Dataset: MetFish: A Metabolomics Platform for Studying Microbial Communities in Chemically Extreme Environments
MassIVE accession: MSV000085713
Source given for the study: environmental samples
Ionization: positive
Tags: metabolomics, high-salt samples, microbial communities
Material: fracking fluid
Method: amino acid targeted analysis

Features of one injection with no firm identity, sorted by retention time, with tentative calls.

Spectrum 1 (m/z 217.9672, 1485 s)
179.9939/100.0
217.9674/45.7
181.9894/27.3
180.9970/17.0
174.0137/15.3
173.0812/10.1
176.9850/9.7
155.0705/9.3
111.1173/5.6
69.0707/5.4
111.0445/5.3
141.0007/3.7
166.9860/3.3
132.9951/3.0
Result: Unknown.

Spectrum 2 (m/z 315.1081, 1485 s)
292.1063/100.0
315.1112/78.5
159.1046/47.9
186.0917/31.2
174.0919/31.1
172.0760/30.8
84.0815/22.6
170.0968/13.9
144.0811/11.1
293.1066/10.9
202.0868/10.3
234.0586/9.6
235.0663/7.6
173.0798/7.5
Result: Fragments with one fitting formula: 144.0811 C10H10N+, 84.0815 C5H10N+. Possible markers: 84.0815 (lysine or pipecolate immonium).

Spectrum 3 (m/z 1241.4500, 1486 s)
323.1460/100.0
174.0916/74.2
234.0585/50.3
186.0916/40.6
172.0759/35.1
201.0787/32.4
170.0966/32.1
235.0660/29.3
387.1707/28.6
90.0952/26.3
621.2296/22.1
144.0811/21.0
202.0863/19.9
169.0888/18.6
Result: Fragments with one fitting formula: 144.0811 C10H10N+.

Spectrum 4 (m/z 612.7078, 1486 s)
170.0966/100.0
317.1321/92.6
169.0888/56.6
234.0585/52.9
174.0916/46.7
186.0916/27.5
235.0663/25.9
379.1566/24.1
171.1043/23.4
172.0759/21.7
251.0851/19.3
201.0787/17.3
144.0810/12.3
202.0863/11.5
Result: Fragments with one fitting formula: 144.0810 C10H10N+.

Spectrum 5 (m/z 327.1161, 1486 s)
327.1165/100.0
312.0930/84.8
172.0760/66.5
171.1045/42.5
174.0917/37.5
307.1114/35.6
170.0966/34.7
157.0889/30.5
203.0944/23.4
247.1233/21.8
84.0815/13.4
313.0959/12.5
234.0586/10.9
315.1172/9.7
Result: Precursor loses HF to 307.1114. Fragments with one fitting formula: 84.0815 C5H10N+. Possible markers: 84.0815 (lysine or pipecolate immonium). Candidate ion formulas, none certain: C18H19N2O2S+ 0.25.

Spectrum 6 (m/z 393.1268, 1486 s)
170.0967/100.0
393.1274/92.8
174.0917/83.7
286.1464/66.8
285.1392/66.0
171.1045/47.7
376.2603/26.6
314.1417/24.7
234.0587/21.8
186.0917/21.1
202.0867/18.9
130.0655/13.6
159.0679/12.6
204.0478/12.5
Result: Fragments with one fitting formula: 130.0655 C9H8N+. Candidate ion formulas, none certain: C22H21N2O3S+ 0.33.

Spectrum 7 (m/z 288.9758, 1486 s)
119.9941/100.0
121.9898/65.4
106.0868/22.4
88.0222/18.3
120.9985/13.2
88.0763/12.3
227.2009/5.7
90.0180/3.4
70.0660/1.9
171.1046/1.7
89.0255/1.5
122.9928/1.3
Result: Fragments with one fitting formula: 88.0763 C4H10NO+.

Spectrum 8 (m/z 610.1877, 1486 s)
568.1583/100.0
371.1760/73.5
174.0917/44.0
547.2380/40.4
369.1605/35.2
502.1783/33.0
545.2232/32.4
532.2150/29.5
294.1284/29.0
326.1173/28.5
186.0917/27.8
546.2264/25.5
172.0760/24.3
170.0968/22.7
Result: Unassigned.

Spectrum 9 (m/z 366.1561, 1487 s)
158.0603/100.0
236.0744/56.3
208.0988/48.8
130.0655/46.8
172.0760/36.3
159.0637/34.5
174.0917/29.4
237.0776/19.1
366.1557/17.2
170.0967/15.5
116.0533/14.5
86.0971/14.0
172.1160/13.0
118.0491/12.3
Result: Fragments with one fitting formula: 130.0655 C9H8N+, 86.0971 C5H12N+. Possible markers: 130.0655 (indole methylene).

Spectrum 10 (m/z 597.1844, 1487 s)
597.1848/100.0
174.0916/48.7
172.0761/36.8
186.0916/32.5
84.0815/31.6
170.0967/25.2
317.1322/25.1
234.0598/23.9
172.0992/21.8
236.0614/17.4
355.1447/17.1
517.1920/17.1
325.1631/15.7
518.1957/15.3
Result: Fragments with one fitting formula: 84.0815 C5H10N+. Possible markers: 84.0815 (lysine or pipecolate immonium).

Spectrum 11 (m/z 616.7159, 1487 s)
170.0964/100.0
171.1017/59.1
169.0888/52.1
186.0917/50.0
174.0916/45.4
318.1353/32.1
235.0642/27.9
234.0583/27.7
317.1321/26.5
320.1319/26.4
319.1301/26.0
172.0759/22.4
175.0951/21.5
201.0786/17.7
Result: Unknown.

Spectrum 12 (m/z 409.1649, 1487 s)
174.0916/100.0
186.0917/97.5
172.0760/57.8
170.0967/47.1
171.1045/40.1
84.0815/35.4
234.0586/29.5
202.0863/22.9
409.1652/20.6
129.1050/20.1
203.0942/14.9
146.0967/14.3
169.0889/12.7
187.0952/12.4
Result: Fragments with one fitting formula: 146.0967 C10H12N+, 84.0815 C5H10N+. Possible markers: 84.0815 (lysine or pipecolate immonium).

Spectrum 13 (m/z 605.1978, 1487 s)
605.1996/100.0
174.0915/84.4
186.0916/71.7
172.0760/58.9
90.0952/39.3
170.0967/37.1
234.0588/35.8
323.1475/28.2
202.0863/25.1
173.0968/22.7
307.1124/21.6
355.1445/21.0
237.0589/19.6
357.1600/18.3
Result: Unassigned.

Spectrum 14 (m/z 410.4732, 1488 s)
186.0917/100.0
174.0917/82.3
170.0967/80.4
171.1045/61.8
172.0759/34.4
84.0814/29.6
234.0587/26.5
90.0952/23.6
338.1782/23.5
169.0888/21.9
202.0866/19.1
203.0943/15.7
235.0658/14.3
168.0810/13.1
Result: Fragments with one fitting formula: 84.0814 C5H10N+. Possible markers: 84.0814 (lysine or pipecolate immonium).

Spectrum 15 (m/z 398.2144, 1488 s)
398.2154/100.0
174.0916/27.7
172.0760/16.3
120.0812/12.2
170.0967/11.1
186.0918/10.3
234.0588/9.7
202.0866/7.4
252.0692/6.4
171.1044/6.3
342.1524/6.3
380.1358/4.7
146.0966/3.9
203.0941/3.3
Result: Precursor loses C4H8 to 342.1524. Fragments with one fitting formula: 146.0966 C10H12N+, 120.0812 C8H10N+. Possible markers: 120.0812 (phenylalanine immonium).

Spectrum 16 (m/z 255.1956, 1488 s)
88.0222/100.0
71.0863/30.6 C5H11+ loss of C10H16O3
209.1904/26.7 C14H25O+ loss of CH2O2
237.1851/26.1 C15H25O2+ loss of H2O
137.0964/19.6 C9H13O+ loss of C6H14O2
109.1017/16.0 C8H13+ loss of C7H14O3
121.1016/13.4 C9H13+ loss of C6H14O3
95.0862/11.6 C7H11+ loss of C8H16O3
57.0707/11.1 C4H9+ loss of C11H18O3
69.0707/10.6 C5H9+ loss of C10H18O3
219.1748/9.9 C15H23O+ loss of 2 H2O
83.0863/9.1 C6H11+ loss of C9H16O3
191.1798/8.4 C14H23+ loss of CH2O2 + H2O
201.1641/7.5 C15H21+ loss of 3 H2O
Result: Likely formula C15H26O3 ([M+H]+, ion C15H27O3+). (p = 0.77)

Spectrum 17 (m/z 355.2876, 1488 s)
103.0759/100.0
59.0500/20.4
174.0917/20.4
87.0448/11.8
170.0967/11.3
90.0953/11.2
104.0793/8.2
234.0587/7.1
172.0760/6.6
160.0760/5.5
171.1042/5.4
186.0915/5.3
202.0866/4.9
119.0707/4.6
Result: Fragments with one fitting formula: 103.0759 C5H11O2+, 87.0448 C4H7O2+, 59.0500 C3H7O+.

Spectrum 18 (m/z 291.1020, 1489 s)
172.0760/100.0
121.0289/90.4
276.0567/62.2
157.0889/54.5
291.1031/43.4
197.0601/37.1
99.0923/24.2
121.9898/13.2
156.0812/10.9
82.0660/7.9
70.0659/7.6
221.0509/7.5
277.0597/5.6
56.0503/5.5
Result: Fragments with one fitting formula: 156.0812 C11H10N+, 99.0923 C5H11N2+, 82.0660 C5H8N+, 70.0659 C4H8N+, 56.0503 C3H6N+.

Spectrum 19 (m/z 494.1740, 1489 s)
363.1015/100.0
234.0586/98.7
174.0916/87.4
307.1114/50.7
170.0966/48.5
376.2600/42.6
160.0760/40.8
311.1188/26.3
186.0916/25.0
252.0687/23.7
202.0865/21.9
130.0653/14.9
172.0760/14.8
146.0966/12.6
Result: Fragments with one fitting formula: 146.0966 C10H12N+, 130.0653 C9H8N+.

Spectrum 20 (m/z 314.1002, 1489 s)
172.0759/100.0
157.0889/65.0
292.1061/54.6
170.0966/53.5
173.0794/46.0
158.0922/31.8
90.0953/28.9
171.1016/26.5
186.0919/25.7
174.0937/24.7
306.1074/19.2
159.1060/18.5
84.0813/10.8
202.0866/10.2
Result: Fragments with one fitting formula: 84.0813 C5H10N+.

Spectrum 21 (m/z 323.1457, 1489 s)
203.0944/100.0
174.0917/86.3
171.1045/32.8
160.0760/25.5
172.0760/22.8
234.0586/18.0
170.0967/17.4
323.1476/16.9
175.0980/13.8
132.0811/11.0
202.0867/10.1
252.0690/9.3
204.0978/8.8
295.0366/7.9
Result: Candidate ion formulas, none certain: C12H23N2O8+ 0.11.

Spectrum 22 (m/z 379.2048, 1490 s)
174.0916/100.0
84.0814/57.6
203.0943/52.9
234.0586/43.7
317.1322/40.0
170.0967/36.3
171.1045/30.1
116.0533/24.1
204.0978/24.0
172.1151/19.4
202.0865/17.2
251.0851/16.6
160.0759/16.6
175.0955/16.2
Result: Fragments with one fitting formula: 84.0814 C5H10N+. Possible markers: 84.0814 (lysine or pipecolate immonium). Candidate ion formulas, none certain: C20H31N2O3S+ 0.16.

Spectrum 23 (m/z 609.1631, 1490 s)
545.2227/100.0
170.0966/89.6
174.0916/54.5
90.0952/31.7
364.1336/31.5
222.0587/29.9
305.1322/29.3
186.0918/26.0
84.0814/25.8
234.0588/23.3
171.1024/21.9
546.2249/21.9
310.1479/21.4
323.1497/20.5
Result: Fragments with one fitting formula: 84.0814 C5H10N+. Possible markers: 84.0814 (lysine or pipecolate immonium).

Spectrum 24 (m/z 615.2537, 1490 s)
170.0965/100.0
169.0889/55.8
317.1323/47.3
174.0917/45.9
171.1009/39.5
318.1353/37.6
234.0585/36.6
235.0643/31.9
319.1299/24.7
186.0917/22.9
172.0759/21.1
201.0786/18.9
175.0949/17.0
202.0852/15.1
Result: Not annotated.

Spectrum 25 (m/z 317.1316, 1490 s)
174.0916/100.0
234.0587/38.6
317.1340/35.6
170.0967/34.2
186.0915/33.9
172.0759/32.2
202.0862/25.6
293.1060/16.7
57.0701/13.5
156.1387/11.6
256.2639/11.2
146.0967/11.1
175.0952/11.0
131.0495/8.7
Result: Fragments with one fitting formula: 146.0967 C10H12N+, 57.0701 C4H9+. Candidate ion formulas, none certain: C17H21N2O2S+ 0.09.

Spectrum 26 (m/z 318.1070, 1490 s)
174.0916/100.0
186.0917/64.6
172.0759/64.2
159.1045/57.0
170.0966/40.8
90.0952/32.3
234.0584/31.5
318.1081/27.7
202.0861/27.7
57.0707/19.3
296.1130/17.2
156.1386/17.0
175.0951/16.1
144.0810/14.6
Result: Fragments with one fitting formula: 144.0810 C10H10N+, 57.0707 C4H9+.

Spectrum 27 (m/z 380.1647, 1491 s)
174.0916/100.0
84.0815/80.2 C5H10N+
317.1323/50.4 C17H21N2O2S+ loss of CH5NO2
234.0586/49.9 C12H12NO2S+ loss of C6H14N2O2
170.0966/34.2
251.0852/24.7 C12H15N2O2S+ loss of C6H11NO2
202.0865/20.8 C12H12NO2+ loss of C6H14N2O2S
175.0951/16.0
203.0940/14.9
171.1042/14.9
186.0917/11.9 C12H12NO+ loss of C6H14N2O3S
204.0977/11.7 C13H16S+•
146.0966/11.5 C10H12N+
116.0533/11.5 C5H10NS+
Result: [M+H]+ of C18H25N3O4S; best candidate, uncertain: dansyllysine, CN(C)c1cccc2c(S(=O)(=O)NCCCCC(N)C(=O)O)cccc12. (p = 0.51).
Possible structures for C18H25N3O4S [M+H]+ (probability): dansyllysine, CN(C)c1cccc2c(S(=O)(=O)NCCCCC(N)C(=O)O)cccc12: 0.51; other: 0.49

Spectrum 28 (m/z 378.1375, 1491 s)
378.1382/100.0 precursor
171.1045/66.1
203.0944/44.8 C12H13NO2+•
174.0916/29.3
363.1147/14.2 C18H21NO5S+•
170.0967/12.8
160.0759/11.9 C10H10NO+
299.1527/6.3
175.0989/6.1
172.1078/5.5
132.0810/5.1 C9H10N+
116.0533/4.9 C5H10NS+
186.0917/4.8 C12H12NO+ loss of C7H12O4S
204.0979/4.3
Result: Ion formula probably C19H24NO5S+. (p = 0.59)

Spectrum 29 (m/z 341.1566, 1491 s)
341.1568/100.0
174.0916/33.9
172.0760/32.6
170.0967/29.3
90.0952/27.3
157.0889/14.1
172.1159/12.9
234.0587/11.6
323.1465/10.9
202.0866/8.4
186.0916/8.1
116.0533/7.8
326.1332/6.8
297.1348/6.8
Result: Precursor loses H2O to 323.1465. Candidate ion formulas, none certain: C12H25N2O9+ 0.23.
